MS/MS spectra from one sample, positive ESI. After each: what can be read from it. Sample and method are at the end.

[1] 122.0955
79.017 (14), 85.930 (6), 88.021 (13), 95.042 (14), 97.025 (15), 100.022 (14), 104.011 (10), 105.068 (100, C8H9+), 113.963 (8), 122.098 (32)
Best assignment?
Tentative composition C8H12N+. (p = 0.75). RT 10.4 min.

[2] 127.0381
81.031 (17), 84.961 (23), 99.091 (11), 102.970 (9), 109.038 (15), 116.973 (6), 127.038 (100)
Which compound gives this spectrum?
Tentative composition C6H7O3+. This scan alone may not settle the call. RT 10.5 min.

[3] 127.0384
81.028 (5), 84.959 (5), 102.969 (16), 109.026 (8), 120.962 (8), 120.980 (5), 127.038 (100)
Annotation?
Tentative composition C6H7O3+. This scan alone may not settle the call. RT 10.5 min.

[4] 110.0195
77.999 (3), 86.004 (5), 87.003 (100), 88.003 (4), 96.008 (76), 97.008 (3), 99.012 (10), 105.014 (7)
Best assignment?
Likely magnesium adduct ion: MgC2H7O2Na+. (p = 0.81). RT 10.6 min.

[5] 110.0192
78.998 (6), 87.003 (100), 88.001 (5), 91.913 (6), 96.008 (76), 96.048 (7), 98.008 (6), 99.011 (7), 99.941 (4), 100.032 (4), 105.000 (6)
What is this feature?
Likely magnesium adduct ion: MgC2H4N3O+. This scan alone may not settle the call. (p = 0.90). RT 10.6 min.

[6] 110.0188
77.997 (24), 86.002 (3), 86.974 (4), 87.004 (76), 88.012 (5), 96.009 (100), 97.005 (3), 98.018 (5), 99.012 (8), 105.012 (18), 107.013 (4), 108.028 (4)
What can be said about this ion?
Likely magnesium adduct ion: MgC2H7O2Na+. (p = 0.81). RT 10.6 min.

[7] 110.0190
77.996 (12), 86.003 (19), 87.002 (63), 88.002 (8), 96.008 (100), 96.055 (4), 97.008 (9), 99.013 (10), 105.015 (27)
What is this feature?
Likely magnesium adduct ion: MgC2H7O2Na+. (p = 0.81). RT 10.6 min.

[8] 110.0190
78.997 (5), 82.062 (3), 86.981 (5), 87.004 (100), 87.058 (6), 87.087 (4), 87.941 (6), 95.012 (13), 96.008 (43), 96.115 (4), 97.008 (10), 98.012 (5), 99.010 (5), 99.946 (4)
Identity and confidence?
Likely magnesium adduct ion: MgC2H7O2Na+. (p = 0.81). RT 10.7 min.

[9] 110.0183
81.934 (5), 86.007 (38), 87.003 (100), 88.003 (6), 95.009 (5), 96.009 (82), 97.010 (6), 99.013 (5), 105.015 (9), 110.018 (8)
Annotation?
Likely magnesium adduct ion: MgC2H7O2Na+. (p = 0.81). RT 10.7 min.

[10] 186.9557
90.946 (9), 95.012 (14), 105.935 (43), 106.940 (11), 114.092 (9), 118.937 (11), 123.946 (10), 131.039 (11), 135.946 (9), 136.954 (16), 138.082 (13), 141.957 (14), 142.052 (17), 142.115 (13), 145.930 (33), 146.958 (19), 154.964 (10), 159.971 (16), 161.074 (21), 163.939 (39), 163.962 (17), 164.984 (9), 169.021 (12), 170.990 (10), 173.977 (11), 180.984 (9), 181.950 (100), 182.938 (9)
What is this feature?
Tentative composition C4H5Cl2O4+. This scan alone may not settle the call. Much of the strong signal is not assigned to this ion. RT 10.8 min.

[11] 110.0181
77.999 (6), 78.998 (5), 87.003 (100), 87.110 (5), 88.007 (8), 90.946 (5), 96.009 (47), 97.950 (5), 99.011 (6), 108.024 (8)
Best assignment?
Likely magnesium adduct ion: MgC2H7O2Na+. (p = 0.81). RT 10.8 min.

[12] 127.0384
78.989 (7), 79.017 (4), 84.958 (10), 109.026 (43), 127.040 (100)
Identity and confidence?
Composition C6H7O3+; not identified further. This scan alone may not settle the call. RT 10.8 min.

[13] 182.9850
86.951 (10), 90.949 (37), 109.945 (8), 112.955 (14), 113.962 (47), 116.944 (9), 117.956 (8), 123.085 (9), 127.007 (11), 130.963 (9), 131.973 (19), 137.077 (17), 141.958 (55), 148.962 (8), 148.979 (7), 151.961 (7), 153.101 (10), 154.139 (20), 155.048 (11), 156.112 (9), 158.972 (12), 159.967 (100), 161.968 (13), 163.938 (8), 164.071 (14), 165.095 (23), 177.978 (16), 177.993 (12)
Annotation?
Likely inorganic or metal-containing ion. This scan alone may not settle the call. (p = 0.78). RT 10.8 min.

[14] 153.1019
75.043 (2), 81.038 (2), 99.043 (2), 108.958 (1), 109.080 (2), 110.064 (3), 118.055 (2), 120.001 (2), 120.067 (2), 121.071 (1), 122.083 (5), 123.092 (30, C7H11N2+), 124.094 (1), 128.018 (2), 134.062 (2), 134.085 (1), 135.090 (18, C8H11N2+), 136.097 (5), 138.023 (2), 153.101 (100, precursor)
Which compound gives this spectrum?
C8H13N2O+; most likely C8H12N2O as [M+H]+. No structure assigned. This scan alone may not settle the call. (p = 0.80). RT 10.9 min.

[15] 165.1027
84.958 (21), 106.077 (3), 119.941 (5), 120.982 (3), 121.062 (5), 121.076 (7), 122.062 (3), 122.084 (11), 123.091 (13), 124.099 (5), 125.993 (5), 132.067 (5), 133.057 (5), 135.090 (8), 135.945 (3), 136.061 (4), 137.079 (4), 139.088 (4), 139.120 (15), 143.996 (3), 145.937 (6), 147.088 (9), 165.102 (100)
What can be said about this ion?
Tentative composition C9H13N2O+. This scan alone may not settle the call. RT 10.9 min.

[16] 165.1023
82.064 (4, C5H8N+), 84.959 (4), 99.029 (3), 106.070 (2), 121.074 (9, C7H9N2+), 122.084 (19), 123.068 (2), 123.092 (14, C7H11N2+), 134.081 (10), 135.086 (3), 136.098 (3), 136.949 (5), 137.110 (6), 139.086 (6, C7H11N2O+), 143.998 (9), 145.078 (3), 146.067 (3), 147.101 (4), 155.952 (2), 165.102 (100, precursor)
Identity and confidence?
C9H13N2O+; most likely C9H12N2O as [M+H]+. No structure assigned. (p = 0.80). RT 10.9 min.
Structure candidates for C9H12N2O [M+H]+, most likely first: Cc1cnc(CC2CO2)c(C)n1 (in silico) (12%) | Cc1ncc(CC2CO2)nc1C (in silico) (4%) | 1-(3,5,6-trimethylpyrazin-2-yl)ethanone, CC(=O)c1nc(C)c(C)nc1C (4%) | none of these (80%)

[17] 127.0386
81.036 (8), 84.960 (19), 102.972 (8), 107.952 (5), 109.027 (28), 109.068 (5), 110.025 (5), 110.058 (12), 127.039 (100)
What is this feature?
Tentative composition C6H7O3+. This scan alone may not settle the call. RT 10.9 min.

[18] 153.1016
80.050 (2, C5H6N+), 98.977 (2), 107.057 (2), 107.073 (2), 108.081 (3, C7H10N+), 109.072 (2), 110.086 (2), 117.055 (1), 119.018 (2), 122.094 (2), 123.089 (14), 124.061 (2), 125.065 (1), 131.971 (2), 135.067 (1), 135.090 (27, C8H11N2+), 136.094 (3), 140.034 (3), 153.100 (100, precursor)
Identity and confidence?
Composition C8H13N2O+; not identified further. This scan alone may not settle the call. (p = 0.98). RT 10.9 min.

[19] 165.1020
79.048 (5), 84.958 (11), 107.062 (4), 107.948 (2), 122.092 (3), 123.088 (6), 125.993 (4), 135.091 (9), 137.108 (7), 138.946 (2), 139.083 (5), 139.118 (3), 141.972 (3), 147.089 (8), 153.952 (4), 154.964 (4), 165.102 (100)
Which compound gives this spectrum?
Tentative composition C9H13N2O+. This scan alone may not settle the call. RT 10.9 min.

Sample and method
Species: Escherichia coli
MS platform: maXis 4G
Medium: tryptic soy broth
Material: culture supernatant
Extract: solid-phase extraction, methanol eluate
Title: AMG Bloom Attack
MassIVE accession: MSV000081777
